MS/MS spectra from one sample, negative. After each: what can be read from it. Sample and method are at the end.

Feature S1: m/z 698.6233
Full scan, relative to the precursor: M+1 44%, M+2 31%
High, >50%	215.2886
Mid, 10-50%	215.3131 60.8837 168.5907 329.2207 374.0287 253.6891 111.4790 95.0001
Best ion formula, uncertain: C43H85ClNO3-. This ion alone may not settle the call. Much of the strong signal is not assigned to this ion. tR 13.1 min.

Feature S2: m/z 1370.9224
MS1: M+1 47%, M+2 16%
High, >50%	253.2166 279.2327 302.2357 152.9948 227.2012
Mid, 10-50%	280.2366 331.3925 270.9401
Best ion formula, uncertain: C75H135O17P2-. The selected precursor is its M+1 isotope peak. tR 13.2 min.

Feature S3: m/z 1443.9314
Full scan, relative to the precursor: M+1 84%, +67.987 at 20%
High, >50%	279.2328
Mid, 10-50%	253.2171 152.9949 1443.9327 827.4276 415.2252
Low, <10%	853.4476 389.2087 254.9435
Best ion formula, uncertain: C79H138NaO17P2-. This ion alone may not settle the call. tR 13.2 min.

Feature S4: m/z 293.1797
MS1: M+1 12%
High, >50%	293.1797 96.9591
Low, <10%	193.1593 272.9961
Likely formula C14H30O4S ([M-H]-, ion C14H29O4S-). tR 13.2 min.

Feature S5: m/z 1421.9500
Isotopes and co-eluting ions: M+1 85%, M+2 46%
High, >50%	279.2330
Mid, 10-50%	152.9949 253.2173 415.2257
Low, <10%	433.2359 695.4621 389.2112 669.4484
Likely formula C79H140O17P2 ([M-H]-, ion C79H139O17P2-). Class: Glycerophospholipids. tR 13.3 min.
Peak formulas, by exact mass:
- 253.2173 C16H29O2-
- 279.2330 C18H31O2-
- 389.2112 C19H34O6P-
- 415.2257 C21H36O6P-

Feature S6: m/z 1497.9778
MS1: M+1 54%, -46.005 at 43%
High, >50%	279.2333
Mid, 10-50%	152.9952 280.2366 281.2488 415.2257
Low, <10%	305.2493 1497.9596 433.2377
Best ion formula, uncertain: C85H143O17P2-. tR 13.4 min.
Peak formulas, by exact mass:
- 279.2333 C18H31O2-
- 281.2488 C18H33O2-
- 305.2493 C20H33O2-
- 415.2257 C21H36O6P-
- 433.2377 C21H38O7P-

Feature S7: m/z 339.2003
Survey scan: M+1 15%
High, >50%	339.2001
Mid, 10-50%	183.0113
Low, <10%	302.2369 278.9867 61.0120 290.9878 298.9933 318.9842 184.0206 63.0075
Likely formula C19H32O3S ([M-H]-, ion C19H31O3S-). tR 13.5 min.

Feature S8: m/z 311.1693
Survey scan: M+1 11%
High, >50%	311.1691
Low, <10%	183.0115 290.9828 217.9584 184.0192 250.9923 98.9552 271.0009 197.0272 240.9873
Composition C17H27O3S-; not identified further. tR 13.5 min.

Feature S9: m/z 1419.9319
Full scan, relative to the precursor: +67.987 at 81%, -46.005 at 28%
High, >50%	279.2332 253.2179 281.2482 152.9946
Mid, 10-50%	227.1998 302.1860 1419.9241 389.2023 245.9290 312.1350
Best ion formula, uncertain: C77H138NaO17P2-. Class: Glycerophospholipids. This ion alone may not settle the call. tR 13.5 min.
Peak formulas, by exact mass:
- 152.9946 CH7NaO5P-
- 253.2179 C16H29O2-
- 279.2332 C18H31O2-
- 281.2482 C16H34NaO2-
- 1419.9241 C77H138NaO17P2- (precursor)

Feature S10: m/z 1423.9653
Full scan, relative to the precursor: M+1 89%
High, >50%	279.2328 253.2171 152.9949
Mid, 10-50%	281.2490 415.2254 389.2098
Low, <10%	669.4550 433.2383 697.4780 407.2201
Best ion formula, uncertain: C79H141O17P2-. tR 13.5 min.

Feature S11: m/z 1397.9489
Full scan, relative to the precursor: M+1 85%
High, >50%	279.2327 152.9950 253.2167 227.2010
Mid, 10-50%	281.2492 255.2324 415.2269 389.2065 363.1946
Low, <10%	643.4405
Best ion formula, uncertain: C77H139O17P2-. This scan alone may not settle the call. tR 13.5 min.

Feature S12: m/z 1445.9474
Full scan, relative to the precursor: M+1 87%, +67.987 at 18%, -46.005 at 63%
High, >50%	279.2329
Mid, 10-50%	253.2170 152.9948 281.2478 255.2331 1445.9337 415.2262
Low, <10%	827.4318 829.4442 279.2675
Best ion formula, uncertain: C79H140NaO17P2-. This ion alone may not settle the call. tR 13.6 min.
Peak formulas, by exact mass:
- 152.9948 CH7NaO5P-
- 255.2331 C16H31O2-
- 279.2329 C18H31O2-
- 279.2675 C17H36NaO-
- 281.2478 C16H34NaO2-

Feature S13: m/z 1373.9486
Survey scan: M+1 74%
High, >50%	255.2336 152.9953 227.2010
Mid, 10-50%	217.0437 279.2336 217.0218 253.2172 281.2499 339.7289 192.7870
A weak lead: CL 66:3, C75H140O17P2, [M-H]-. This scan alone may not settle the call. tR 13.8 min.
Peak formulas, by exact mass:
- 253.2172 C16H29O2-
- 255.2336 C16H31O2-
- 279.2336 C18H31O2-
- 281.2499 C18H33O2-

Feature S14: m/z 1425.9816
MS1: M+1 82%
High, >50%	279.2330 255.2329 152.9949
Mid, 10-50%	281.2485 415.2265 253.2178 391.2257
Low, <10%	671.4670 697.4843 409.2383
Best ion formula, uncertain: C79H143O17P2-. Class: Glycerophospholipids. tR 13.9 min.
Peak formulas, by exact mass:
- 253.2178 C16H29O2-
- 255.2329 C16H31O2-
- 279.2330 C18H31O2-
- 391.2257 C19H36O6P-
- 415.2265 C21H36O6P-

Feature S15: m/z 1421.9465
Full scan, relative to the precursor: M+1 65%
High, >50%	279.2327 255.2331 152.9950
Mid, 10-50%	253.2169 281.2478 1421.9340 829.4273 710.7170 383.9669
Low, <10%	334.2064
Best ion formula, uncertain: C79H139O17P2-. This scan alone may not settle the call. tR 13.9 min.

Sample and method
Source: Mus musculus
Instrument: Thermo Q Exactive HF-X Orbitrap
Run details: strain: C57BL/6J; extract: water/methanol/MTBE liquid-liquid partition; material: liver; genotype: p53 K316P mutant; method: reversed phase C18 lipidomics, positive/negative switching; experimental factor(s): p53 K316P m/m
Title: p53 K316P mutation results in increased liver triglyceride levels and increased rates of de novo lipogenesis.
